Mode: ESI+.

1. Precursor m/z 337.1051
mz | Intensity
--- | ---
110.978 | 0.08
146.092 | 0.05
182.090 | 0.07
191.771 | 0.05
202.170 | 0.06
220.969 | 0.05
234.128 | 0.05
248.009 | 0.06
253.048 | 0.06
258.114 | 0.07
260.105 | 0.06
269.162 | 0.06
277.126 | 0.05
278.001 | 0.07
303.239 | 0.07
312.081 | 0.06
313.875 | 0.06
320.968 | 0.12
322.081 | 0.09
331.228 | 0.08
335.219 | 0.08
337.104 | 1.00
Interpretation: Composition C18H18NaO5+; not identified further. Another ion of the same compound would help confirm this. Retention time: 190 s.

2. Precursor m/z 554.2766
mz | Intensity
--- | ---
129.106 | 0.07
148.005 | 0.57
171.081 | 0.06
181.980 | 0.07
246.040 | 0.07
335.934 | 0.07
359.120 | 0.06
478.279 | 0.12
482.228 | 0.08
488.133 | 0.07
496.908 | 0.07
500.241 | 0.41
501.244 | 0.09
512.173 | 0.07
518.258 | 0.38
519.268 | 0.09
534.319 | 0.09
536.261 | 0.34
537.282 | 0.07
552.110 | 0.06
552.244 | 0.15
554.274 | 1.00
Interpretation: C26H45NNaO8S+; most likely C26H45NO8S as [M+Na]+. No structure assigned. Retention time: 225 s.
Peak assignments: 148.005: C2H7NNaO3S+; 171.081: C12H11O+; 554.274: C26H45NNaO8S+ (precursor)

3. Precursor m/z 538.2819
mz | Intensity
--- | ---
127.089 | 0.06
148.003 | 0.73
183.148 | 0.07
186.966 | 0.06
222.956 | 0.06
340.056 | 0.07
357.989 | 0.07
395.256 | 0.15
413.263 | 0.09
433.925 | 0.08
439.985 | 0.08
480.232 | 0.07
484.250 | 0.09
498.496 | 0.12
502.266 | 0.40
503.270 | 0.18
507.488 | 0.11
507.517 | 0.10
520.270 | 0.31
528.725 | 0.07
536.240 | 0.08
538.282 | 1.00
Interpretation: Tentatively Taurocholic acid, CC(CCC(=O)NCCS(=O)(=O)O)C1CCC2C3C(O)CC4CC(O)CCC4(C)C3CC(O)C12C or a related isomer (C26H45NO7S, [M+Na]+). Retention time: 219 s.
Peak assignments: 520.270: C26H43NNaO6S+; 538.282: C26H45NNaO7S+ (precursor)

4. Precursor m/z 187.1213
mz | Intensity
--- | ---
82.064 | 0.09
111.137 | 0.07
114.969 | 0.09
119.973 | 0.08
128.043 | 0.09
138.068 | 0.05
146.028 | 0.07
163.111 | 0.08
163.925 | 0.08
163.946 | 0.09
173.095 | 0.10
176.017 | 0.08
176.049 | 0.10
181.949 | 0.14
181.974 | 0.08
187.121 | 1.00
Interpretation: Composition C10H16N2Na+; not identified further. Another ion of the same compound would help confirm this. Retention time: 269 s.

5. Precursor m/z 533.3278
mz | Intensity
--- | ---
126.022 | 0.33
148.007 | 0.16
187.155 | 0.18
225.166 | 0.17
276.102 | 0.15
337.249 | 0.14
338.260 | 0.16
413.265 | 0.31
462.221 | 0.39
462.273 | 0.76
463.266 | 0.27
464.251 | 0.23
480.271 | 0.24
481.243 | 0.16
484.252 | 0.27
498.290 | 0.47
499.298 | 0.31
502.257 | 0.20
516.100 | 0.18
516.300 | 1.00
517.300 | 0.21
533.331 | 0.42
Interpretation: C26H49N2O7S+; most likely C26H45NO7S as [M+NH4]+. No structure assigned. Retention time: 254 s.

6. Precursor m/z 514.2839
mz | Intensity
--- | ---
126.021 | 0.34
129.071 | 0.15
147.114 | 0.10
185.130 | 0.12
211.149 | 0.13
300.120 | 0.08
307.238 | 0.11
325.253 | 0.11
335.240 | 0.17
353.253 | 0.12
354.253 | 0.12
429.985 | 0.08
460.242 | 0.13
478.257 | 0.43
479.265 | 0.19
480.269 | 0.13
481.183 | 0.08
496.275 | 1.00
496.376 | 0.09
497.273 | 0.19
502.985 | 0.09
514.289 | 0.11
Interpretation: C26H44NO7S+; most likely C26H43NO7S as [M+H]+. No structure assigned. Retention time: 226 s.

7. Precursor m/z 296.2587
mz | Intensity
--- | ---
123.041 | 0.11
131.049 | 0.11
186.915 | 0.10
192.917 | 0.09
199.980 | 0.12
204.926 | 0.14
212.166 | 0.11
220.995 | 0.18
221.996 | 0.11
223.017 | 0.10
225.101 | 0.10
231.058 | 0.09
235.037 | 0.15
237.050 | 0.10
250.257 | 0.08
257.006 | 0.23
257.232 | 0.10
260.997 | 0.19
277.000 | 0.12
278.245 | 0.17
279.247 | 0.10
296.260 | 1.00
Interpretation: Tentative composition C18H34NO2+. Some main peaks are unassigned, so the spectrum may be mixed. Retention time: 281 s.

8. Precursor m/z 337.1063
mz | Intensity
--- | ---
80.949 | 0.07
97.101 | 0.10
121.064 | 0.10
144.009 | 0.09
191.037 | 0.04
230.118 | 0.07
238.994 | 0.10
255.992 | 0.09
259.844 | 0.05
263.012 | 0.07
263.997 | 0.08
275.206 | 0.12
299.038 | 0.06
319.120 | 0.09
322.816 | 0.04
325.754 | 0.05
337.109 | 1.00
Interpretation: Tentative composition C20H17O5+. A better scan would help confirm this. Retention time: 221 s.

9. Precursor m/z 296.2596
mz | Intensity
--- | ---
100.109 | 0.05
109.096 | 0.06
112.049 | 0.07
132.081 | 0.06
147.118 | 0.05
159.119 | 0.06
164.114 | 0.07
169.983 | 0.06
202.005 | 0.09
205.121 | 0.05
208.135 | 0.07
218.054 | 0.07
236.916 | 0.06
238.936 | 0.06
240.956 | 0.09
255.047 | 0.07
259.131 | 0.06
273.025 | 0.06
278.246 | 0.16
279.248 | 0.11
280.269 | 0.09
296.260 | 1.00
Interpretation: Tentative composition C18H34NO2+. Retention time: 280 s.

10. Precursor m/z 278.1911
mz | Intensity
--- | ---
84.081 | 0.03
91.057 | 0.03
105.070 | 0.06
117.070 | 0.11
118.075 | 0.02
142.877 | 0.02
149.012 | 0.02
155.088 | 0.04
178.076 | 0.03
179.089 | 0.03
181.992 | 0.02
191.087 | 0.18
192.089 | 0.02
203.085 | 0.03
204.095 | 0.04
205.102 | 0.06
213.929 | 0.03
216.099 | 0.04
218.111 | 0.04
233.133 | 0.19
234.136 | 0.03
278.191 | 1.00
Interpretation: Composition C20H24N+; not identified further. A better scan would help confirm this. Retention time: 261 s.
Peak assignments: 84.081: C5H10N+; 105.070: C8H9+; 117.070: C9H9+; 191.087: C15H11+; 204.095: C16H12+•; 205.102: C16H13+; 233.133: C18H17+; 278.191: C20H24N+ (precursor)

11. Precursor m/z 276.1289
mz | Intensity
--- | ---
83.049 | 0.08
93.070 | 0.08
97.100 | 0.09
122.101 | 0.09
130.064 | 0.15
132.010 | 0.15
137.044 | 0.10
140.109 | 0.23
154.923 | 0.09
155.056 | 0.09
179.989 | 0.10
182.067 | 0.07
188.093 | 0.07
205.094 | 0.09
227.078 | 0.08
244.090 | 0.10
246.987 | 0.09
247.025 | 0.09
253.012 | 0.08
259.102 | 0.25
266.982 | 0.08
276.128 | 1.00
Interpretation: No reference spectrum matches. No confident formula. Losses from the precursor: NH3 to 259.102. Low-mass fragments fit 93.070 C7H9+. Retention time: 162 s.

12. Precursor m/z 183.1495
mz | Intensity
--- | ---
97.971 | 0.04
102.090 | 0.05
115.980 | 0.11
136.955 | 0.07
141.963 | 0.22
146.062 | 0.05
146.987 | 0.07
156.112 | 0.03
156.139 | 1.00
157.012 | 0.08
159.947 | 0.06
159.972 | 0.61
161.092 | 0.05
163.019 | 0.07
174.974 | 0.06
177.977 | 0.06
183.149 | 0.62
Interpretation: C10H19N2O+; most likely C10H18N2O as [M+H]+. No structure assigned. Retention time: 187 s.
Peak assignments: 102.090: C5H12NO+; 156.139: C9H18NO+; 183.149: C10H19N2O+ (precursor)

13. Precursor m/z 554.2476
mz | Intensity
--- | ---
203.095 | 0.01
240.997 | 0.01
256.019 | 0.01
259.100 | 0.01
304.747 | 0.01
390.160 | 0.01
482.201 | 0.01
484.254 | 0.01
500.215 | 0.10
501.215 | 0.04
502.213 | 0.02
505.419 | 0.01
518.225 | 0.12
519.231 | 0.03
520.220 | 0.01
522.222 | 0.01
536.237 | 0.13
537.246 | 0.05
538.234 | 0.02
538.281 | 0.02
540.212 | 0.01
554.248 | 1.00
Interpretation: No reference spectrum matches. Formula candidates: C27H37N3NaO8+ 0.31; C30H34F2N3O5+ 0.17. Losses from the precursor: H2O to 536.237, 2 H2O to 518.225, 3 H2O to 500.215. Retention time: 252 s.

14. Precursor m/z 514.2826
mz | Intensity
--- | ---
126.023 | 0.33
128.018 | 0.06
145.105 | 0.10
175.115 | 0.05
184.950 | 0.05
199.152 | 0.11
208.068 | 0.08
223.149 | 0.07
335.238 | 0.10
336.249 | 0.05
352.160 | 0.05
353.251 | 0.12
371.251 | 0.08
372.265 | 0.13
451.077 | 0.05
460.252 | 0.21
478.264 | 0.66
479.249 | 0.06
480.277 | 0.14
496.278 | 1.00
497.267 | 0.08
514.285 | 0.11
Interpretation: Composition C26H44NO7S+; not identified further. A better scan would help confirm this. Retention time: 225 s.

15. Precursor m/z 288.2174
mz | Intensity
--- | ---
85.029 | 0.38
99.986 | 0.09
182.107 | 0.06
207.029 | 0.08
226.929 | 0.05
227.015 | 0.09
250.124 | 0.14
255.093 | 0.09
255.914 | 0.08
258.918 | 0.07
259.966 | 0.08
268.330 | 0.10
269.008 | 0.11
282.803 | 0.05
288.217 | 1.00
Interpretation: Composition C15H30NO4+; not identified further. Retention time: 223 s.

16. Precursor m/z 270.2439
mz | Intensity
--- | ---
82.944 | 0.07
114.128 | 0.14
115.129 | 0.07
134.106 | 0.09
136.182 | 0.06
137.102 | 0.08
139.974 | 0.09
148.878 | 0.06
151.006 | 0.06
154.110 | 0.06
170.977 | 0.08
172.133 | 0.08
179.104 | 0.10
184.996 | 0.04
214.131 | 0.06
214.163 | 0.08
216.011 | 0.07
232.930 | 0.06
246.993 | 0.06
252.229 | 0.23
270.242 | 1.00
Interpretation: Tentative composition C16H32NO2+. Retention time: 249 s.

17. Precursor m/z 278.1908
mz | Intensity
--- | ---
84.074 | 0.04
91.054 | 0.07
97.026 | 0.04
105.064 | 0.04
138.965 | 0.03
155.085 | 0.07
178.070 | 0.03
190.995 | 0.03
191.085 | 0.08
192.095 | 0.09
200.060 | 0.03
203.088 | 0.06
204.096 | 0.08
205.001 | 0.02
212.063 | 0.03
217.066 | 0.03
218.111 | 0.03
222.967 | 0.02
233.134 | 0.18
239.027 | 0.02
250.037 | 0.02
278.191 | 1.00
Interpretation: Composition C20H24N+; not identified further. Retention time: 260 s.

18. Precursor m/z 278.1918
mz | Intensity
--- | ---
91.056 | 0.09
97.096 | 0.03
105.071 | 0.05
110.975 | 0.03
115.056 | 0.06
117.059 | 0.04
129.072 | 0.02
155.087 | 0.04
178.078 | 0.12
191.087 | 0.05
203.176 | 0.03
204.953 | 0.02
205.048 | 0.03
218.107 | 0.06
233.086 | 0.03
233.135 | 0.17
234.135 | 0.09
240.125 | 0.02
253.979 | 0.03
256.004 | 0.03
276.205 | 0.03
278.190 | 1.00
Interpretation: Tentative composition C20H24N+. Retention time: 263 s.

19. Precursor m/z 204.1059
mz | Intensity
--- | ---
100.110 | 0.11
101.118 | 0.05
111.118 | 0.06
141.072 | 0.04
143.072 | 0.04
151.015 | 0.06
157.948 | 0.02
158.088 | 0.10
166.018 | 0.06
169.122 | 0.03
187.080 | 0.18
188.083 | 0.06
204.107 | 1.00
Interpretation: Composition C9H18NO2S+; not identified further. A better scan would help confirm this. Retention time: 157 s.

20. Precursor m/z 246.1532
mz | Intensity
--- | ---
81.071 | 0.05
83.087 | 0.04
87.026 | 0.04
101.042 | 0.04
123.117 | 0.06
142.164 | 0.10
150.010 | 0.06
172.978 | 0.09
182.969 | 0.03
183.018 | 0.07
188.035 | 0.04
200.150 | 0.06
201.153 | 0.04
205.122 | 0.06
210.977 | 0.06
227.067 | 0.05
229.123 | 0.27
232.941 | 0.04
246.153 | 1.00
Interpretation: Tentative composition C12H24NO2S+. A better scan would help confirm this. Retention time: 265 s.

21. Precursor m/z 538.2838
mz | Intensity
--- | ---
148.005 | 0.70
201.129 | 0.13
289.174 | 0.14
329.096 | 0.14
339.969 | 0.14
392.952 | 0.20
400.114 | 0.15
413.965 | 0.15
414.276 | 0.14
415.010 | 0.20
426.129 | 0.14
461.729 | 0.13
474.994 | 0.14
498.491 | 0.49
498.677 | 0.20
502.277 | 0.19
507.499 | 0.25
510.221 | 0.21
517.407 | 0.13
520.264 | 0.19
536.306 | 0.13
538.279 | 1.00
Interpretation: Tentative composition C26H45NNaO7S+. Some main peaks are unassigned, so the spectrum may be mixed. Retention time: 221 s.

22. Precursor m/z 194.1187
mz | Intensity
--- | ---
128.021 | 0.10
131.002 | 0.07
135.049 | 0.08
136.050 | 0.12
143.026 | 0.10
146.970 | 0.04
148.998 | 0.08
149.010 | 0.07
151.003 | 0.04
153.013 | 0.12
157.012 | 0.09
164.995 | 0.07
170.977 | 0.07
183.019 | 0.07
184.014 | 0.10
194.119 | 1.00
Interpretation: Tentative composition C11H16NO2+. A better scan would help confirm this. Retention time: 234 s.

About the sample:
Sample origin: Mus musculus
Instrument: maXis
Material: fetal intestine
Treatment: poly I:C, no Streptococcus
Title: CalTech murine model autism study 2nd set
